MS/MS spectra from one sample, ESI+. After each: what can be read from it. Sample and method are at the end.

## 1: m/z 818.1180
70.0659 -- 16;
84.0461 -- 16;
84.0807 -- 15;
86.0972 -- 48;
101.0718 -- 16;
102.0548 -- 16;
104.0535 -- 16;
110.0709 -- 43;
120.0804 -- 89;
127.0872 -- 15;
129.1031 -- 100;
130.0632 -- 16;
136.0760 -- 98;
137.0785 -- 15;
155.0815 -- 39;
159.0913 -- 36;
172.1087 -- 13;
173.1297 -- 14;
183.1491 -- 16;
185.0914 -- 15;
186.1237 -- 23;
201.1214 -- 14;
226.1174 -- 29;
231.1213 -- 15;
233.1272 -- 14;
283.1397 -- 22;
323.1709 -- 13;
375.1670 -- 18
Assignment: Fragments with one fitting formula: 159.0913 C10H11N2+, 155.0815 C7H11N2O2+, 136.0760 C8H10NO+, 110.0709 C5H8N3+, 102.0548 C4H8NO2+, 84.0807 C5H10N+. RT 4.5 min.

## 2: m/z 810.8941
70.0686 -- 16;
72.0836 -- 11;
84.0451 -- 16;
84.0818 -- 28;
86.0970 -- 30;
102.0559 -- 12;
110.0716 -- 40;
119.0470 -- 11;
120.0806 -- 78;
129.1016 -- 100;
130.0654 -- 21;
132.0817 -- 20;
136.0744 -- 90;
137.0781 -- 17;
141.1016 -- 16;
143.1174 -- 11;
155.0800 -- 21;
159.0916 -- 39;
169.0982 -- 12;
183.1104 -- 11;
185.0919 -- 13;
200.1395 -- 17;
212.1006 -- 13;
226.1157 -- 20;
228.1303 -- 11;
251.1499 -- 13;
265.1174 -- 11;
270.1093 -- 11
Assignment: Fragments with one fitting formula: 159.0916 C10H11N2+, 143.1174 C7H15N2O+, 141.1016 C7H13N2O+, 130.0654 C9H8N+, 110.0716 C5H8N3+. RT 4.5 min.

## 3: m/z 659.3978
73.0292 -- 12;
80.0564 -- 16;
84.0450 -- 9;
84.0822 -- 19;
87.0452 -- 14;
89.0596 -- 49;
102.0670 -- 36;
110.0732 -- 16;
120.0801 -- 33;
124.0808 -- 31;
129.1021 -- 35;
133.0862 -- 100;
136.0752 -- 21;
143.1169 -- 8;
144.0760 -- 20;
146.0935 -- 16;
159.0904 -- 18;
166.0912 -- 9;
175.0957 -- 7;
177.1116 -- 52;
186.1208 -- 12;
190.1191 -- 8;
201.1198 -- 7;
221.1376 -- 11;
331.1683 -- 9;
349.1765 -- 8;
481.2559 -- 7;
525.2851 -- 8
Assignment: Fragments with one fitting formula: 144.0760 C5H10N3O2+, 136.0752 C8H10NO+, 133.0862 C6H13O3+, 89.0596 C4H9O2+. RT 4.6 min.

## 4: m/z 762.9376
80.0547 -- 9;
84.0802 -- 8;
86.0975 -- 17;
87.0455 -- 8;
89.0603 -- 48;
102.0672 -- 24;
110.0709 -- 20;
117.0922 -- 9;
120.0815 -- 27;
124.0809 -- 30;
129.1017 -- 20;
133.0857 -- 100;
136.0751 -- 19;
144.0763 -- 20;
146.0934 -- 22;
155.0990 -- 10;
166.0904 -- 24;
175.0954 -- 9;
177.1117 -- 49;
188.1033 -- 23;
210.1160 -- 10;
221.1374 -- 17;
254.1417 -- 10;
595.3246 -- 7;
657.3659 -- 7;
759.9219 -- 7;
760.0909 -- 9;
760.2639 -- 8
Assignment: Fragments with one fitting formula: 144.0763 C5H10N3O2+, 136.0751 C8H10NO+, 133.0857 C6H13O3+, 110.0709 C5H8N3+, 84.0802 C5H10N+. RT 5.0 min.

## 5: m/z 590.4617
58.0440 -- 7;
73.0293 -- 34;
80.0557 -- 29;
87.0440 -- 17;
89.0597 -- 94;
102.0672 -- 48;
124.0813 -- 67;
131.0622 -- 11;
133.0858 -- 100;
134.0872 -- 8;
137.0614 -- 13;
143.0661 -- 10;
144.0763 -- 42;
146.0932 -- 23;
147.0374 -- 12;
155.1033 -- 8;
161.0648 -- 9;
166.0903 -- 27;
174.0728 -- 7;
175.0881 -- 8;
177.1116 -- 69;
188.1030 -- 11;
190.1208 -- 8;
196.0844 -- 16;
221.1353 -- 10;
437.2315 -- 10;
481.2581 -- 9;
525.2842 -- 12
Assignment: Fragments with one fitting formula: 144.0763 C5H10N3O2+, 133.0858 C6H13O3+, 89.0597 C4H9O2+, 87.0440 C4H7O2+. RT 5.0 min.

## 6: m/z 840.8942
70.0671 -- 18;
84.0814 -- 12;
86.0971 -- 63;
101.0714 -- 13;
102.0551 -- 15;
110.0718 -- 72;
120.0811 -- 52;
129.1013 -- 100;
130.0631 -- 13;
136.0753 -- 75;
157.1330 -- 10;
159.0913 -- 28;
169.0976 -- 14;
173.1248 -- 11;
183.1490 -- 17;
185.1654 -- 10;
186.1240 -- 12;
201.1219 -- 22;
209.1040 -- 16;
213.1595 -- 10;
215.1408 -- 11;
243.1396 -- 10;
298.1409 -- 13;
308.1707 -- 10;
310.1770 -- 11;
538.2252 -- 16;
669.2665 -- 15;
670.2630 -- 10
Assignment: Fragments with one fitting formula: 159.0913 C10H11N2+, 157.1330 C8H17N2O+, 136.0753 C8H10NO+, 102.0551 C4H8NO2+. RT 5.0 min.

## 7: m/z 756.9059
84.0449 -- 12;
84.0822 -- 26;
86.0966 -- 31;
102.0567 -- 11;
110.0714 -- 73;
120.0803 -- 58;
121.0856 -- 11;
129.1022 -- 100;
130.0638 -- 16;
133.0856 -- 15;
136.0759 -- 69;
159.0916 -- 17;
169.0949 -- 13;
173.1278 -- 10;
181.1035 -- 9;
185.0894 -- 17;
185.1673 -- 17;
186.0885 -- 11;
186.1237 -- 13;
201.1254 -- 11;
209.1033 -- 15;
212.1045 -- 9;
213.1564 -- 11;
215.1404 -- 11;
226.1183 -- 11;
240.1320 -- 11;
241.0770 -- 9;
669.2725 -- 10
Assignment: Fragments with one fitting formula: 173.1278 C8H17N2O2+, 159.0916 C10H11N2+, 136.0759 C8H10NO+, 133.0856 C6H13O3+, 110.0714 C5H8N3+, 86.0966 C5H12N+. RT 5.1 min.

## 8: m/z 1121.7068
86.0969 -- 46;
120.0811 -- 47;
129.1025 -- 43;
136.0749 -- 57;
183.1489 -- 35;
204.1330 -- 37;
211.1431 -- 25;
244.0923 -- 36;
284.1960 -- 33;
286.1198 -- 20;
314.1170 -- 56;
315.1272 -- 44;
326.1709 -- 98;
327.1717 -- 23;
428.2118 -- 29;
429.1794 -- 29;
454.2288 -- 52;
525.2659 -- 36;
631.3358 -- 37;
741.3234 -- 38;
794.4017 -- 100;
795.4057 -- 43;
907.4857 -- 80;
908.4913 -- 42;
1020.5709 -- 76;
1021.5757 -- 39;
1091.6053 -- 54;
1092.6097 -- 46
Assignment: No annotation. RT 5.1 min.

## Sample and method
Sample origin: Homo sapiens
Instrument: impact
Clinical group: inflammatory bowel disease
Material: intestinal biopsy
Accession: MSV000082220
